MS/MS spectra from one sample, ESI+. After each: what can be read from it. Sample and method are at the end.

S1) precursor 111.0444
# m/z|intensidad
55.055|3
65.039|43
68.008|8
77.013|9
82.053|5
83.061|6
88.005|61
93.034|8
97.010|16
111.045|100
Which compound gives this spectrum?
C6H7O2+; most likely C6H6O2 as [M+H]+. No structure assigned. CE 25.

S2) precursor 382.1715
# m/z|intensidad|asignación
81.034|64|C5H5O+
97.101|100|C7H13+
121.065|27|C8H9O+
125.096|39|C8H13O+
138.055|17|
138.091|17|
143.107|93|C8H15O2+
171.102|40|C9H15O3+
189.112|17|C9H17O4+
206.081|16|C11H12NO3+
What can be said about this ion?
C15H28NO10+; most likely C15H24O10 as [M+NH4]+. No structure assigned. This scan alone may not settle the call. Confidence 0.90. CE 40.

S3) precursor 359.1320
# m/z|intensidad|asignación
114.066|4|
155.106|4|
183.081|14|C13H11O+
183.099|100|C8H16NaO3+
199.022|11|C6H8NaO6+
201.112|6|C10H17O4+
204.064|6|
279.063|7|
330.987|7|
359.132|51|precursor
Best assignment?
Ion formula probably C14H24NaO9+. Confidence 0.57. CE 20.

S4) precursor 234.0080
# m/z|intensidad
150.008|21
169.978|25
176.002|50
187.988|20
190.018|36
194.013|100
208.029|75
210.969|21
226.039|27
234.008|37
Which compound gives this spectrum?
Likely calcium adduct ion: CaC6H11N2O3Cl+. Confidence 0.84. CE 25.

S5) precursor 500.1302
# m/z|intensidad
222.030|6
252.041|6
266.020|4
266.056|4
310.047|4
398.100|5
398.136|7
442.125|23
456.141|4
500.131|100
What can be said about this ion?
Precursor loses CO2 to 456.141. No confident formula. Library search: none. CE 25.

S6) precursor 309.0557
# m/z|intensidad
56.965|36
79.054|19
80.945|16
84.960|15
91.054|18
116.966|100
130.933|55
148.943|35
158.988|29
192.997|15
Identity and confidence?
Fragments with one fitting formula: 91.054 C7H7+, 79.054 C6H7+. Commonly read as 91.054 (benzyl or tropylium), though other structures fit. No confident formula. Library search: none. CE 80.

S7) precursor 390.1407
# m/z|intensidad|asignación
137.060|100|C8H9O2+
141.019|7|C6H5O4+
179.071|77|C10H11O3+
214.087|8|C13H12NO2+
214.124|8|C14H16NO+
307.027|9|
315.070|10|
332.023|22|
351.017|48|
362.033|23|
Identity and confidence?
Ion formula probably C16H24NO10+. Confidence 0.59. CE 25.

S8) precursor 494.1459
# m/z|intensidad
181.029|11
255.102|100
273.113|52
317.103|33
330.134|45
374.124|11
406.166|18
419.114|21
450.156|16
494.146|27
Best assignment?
Precursor loses CO2 to 450.156, C2H5NO2 to 419.114. Formula candidates: C26H24NO9+, score 0.83. Under C26H24NO9+: fragments: 450.156 C25H24NO7+, 419.114 C24H19O7+, 406.166 C24H24NO5+, 374.124 C19H20NO7+, 330.134 C18H20NO5+, 317.103 C17H17O6+, 273.113 C16H17O4+, 255.102 C16H15O3+. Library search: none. CE 25.

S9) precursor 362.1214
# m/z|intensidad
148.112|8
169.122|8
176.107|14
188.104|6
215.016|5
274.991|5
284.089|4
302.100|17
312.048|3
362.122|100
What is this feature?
Precursor loses C2H4O2 to 302.100. Fragments with one fitting formula: 169.122 C10H17O2+, 148.112 C10H14N+. Formula candidates: C16H21NNaO7+, score 0.34; C22H20NO2S+, score 0.14. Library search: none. CE 25.

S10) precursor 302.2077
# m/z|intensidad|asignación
55.054|12|C4H7+
56.965|6|
72.081|100|C4H10N+
84.960|8|
86.097|21|C5H12N+
93.070|6|C7H9+
121.065|21|C8H9O+
123.044|8|C7H7O2+
132.102|11|C6H14NO2+
149.071|9|C8H9N2O+
Which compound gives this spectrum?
C14H28N3O4+; most likely C14H27N3O4 as [M+H]+. No structure assigned. Confidence 0.82. CE 50.
Chance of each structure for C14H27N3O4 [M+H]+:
- Val-Ala-Ile, CCC(C)C(NC(=O)C(C)NC(=O)C(N)C(C)C)C(=O)O 29%
- Val-Ala-Leu, CC(C)CC(NC(=O)C(C)NC(=O)C(N)C(C)C)C(=O)O 10%
- Val-Ile-Ala, CCC(C)C(NC(=O)C(N)C(C)C)C(=O)NC(C)C(=O)O 8%
- Val-Leu-Ala, CC(C)CC(NC(=O)C(N)C(C)C)C(=O)NC(C)C(=O)O 4%
- Ile-Val-Ala, CCC(C)C(N)C(=O)NC(C(=O)NC(C)C(=O)O)C(C)C 4%
- not listed 45%

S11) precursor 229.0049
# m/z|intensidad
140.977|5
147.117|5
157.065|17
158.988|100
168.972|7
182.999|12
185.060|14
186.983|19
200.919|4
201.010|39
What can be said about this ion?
Precursor loses CO to 201.010, CH2O2 to 182.999. No confident formula. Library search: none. CE 25.

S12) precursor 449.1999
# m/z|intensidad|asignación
88.039|5|
173.060|2|
273.167|100|C12H26NaO5+
312.090|4|
405.090|8|
423.099|7|
449.199|19|precursor
What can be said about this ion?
Ion formula probably C18H34NaO11+. Likely class: Organooxygen compounds. Confidence 0.69. CE 25.

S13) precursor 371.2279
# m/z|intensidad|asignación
89.060|100|C4H9O2+
133.086|57|C6H13O3+
135.055|32|
136.059|21|
144.065|7|
177.112|9|C8H17O4+
236.035|20|
237.038|21|
338.107|25|
353.179|7|
What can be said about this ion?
Likely Octaethylene glycol, OCCOCCOCCOCCOCCOCCOCCOCCO or a close isomer (C16H34O9, [M+H]+). Confidence 0.82. CE 25.
Chance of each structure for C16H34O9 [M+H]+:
- Octaethylene glycol, OCCOCCOCCOCCOCCOCCOCCOCCO 49%
- not listed 51%

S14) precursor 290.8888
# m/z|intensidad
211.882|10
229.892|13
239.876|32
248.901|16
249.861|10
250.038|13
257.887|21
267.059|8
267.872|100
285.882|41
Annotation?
Reads as inorganic or metal-containing ion. Confidence 0.80. CE 20.

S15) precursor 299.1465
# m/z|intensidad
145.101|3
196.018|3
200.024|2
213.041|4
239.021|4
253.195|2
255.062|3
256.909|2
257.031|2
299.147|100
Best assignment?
No confident formula. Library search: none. CE 25.

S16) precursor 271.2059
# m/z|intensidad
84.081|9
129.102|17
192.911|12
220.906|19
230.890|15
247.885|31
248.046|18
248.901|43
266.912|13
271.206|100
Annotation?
No confident formula. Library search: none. CE 20.

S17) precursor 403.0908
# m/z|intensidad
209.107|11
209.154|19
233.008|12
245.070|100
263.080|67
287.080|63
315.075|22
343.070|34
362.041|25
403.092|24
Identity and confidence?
Precursor loses C2H4O2 to 343.070. Formula candidates: C17H20KN2O7+, score 0.10. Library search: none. CE 20.

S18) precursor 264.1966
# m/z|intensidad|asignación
58.065|100|C3H8N+
84.960|24|
102.971|6|
222.899|9|
223.065|12|
241.038|7|
241.075|39|
259.003|5|
259.086|11|
264.196|20|precursor
Best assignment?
[M+H]+ of C16H25NO2; a weak lead is Tramadol, COc1cccc(C2(O)CCCCC2CN(C)C)c1 or something close to it. Confidence 0.60. CE 25.
Chance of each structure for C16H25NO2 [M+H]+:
- Tramadol, COc1cccc(C2(O)CCCCC2CN(C)C)c1 44%
- Desvenlafaxine, CN(C)CC(c1ccc(O)cc1)C1(O)CCCCC1 15%
- CC1CCCC(CN(C)C)C1(O)c1cccc(O)c1 5%
- CC1CCC(CN(C)C)C(O)(c2cccc(O)c2)C1 3%
- not listed 33%

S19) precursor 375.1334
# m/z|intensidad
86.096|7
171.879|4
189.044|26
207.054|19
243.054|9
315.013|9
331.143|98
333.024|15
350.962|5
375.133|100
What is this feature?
Precursor loses CO2 to 331.143. Fragments with one fitting formula: 86.096 C5H12N+. No confident formula. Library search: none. CE 20.

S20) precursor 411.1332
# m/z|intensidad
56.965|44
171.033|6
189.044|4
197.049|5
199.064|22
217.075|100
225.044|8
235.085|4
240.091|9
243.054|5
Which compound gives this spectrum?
Likely calcium adduct ion: CaC18H27O8+. Confidence 0.55. CE 60.

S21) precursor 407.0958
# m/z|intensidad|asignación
114.066|6|
169.066|6|C12H9O+
215.060|8|
231.064|71|C11H12NaO4+
231.102|100|C14H15O3+
231.150|9|
269.034|7|
300.069|7|
349.184|50|
351.942|6|
Best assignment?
C17H20NaO10+; most likely C17H20O10 as [M+Na]+. No structure assigned. This scan alone may not settle the call. Confidence 0.89. CE 40.

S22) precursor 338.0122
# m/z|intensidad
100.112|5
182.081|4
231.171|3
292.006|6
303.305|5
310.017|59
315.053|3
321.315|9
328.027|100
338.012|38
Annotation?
Precursor loses CO to 310.017. Fragments with one fitting formula: 100.112 C6H14N+. No confident formula. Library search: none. CE 20.

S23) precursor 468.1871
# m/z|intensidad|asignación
56.965|8|
67.054|4|C5H7+
84.081|12|
91.054|6|C7H7+
102.091|5|
115.054|4|
117.035|4|
117.070|4|C9H9+
123.044|100|C7H7O2+
178.226|16|
Best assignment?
Ion formula probably C22H30NO10+. Confidence 0.70. CE 80.

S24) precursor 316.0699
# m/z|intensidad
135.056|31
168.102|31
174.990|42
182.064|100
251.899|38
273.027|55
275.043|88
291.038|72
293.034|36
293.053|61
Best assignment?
Fragments with one fitting formula: 168.102 C9H14NO2+. No confident formula. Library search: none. CE 25.

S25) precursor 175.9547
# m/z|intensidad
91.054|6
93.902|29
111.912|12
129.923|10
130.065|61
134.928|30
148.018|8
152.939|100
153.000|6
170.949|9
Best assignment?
Reads as inorganic or metal-containing ion. Confidence 0.80. CE 25.

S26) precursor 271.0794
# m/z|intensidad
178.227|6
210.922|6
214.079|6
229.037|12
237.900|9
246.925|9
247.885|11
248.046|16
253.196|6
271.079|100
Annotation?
Composition C10H16NaO7+; not identified further. This scan alone may not settle the call. CE 25.

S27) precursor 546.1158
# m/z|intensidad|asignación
135.055|4|C7H7N2O+
236.035|5|
337.103|2|
370.083|100|C16H15F3N3O2S+
546.116|11|precursor
Best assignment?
C22H23F3N3O8S+; most likely C22H22F3N3O8S as [M+H]+. No structure assigned. This scan alone may not settle the call. Confidence 0.92. CE 30.
Chance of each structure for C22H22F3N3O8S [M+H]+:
- Cc1c(OCC(F)(F)F)ccnc1CSc1nc2ccc(OC3OC(C(=O)O)C(O)C(O)C3O)cc2[nH]1 37%
- Cc1c(OCC(F)(F)F)ccnc1CSc1nc2c(OC3OC(C(=O)O)C(O)C(O)C3O)cccc2[nH]1 (in silico) 3%
- not listed 60%

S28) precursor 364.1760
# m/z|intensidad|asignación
88.039|14|C3H6NO2+
138.022|9|
185.060|9|C12H9O2+
188.071|7|C11H10NO2+
196.134|22|C11H18NO2+
203.071|18|C12H11O3+
221.081|17|C12H13O4+
223.079|7|
241.089|7|
364.176|100|precursor
What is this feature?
Ion formula probably C19H26NO6+. Confidence 0.68. CE 25.

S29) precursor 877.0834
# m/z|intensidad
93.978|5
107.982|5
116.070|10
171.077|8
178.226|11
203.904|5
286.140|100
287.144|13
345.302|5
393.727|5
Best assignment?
Fragments with one fitting formula: 171.077 C7H11N2O3+, 116.070 C5H10NO2+. No confident formula. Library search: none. CE 20.

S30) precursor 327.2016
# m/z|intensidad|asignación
56.965|15|
85.029|44|C4H5O2+
89.060|100|C4H9O2+
91.054|14|C7H7+
98.984|20|
123.044|23|C7H7O2+
137.060|36|C8H9O2+
252.910|14|
277.065|13|
280.088|20|
What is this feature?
[M+H]+ of C14H30O8; best candidate, uncertain: heptaethylene glycol, OCCOCCOCCOCCOCCOCCOCCO. Confidence 0.62. CE 50.
Chance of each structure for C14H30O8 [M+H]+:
- heptaethylene glycol, OCCOCCOCCOCCOCCOCCOCCO 62%
- not listed 38%

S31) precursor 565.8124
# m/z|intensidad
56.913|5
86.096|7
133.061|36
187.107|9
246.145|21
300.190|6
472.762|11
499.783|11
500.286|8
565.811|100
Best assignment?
Fragments with one fitting formula: 86.096 C5H12N+. Commonly read as 86.096 (leucine or isoleucine immonium), though other structures fit. No confident formula. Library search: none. CE 10.

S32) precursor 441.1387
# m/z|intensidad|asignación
91.054|13|C7H7+
119.049|9|C8H7O+
129.055|8|C6H9O3+
134.096|3|
137.060|100|C8H9O2+
141.018|3|
144.981|3|
151.075|4|C9H11O2+
229.075|4|
390.797|3|
Which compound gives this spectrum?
Ion formula probably C20H25O11+. Confidence 0.53. CE 50.

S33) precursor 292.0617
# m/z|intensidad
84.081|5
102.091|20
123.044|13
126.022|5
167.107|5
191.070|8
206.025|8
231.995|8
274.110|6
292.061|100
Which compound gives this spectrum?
Fragments with one fitting formula: 123.044 C7H7O2+, 102.091 C5H12NO+, 84.081 C5H10N+. Commonly read as 84.081 (lysine or pipecolate immonium), though other structures fit. No confident formula. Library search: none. CE 25.

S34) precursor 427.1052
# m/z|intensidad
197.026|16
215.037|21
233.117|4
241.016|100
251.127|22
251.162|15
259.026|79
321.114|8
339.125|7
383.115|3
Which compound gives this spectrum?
Formula candidates: C18H20N4NaO5S+, score 0.09. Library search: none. CE 25.

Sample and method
Species named by the depositors: Homo sapiens
Study: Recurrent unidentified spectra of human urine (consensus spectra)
